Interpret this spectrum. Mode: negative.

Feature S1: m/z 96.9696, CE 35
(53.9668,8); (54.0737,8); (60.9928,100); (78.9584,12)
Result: Tentative composition CH2ClO3-. A better scan would help confirm this. RT = 20.7 min.
Ranked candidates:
- Carbonic acid, O=C(O)O as [M+Cl]-, p=0.20
- chloromethanetriol, OC(O)(O)Cl as [M-H]-, p=0.09
- something else, p=0.71
Annotated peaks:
- 60.9928 = CHO3- (HCl lost)
- 78.9584 = CClO2- (H2O lost)

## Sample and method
Organism or sample type: Vibrio cholerae
Acquired on: Thermo Fusion Orbitrap
Strain: N16961 background
Material: bacterial cells
Method: hilic neg
Run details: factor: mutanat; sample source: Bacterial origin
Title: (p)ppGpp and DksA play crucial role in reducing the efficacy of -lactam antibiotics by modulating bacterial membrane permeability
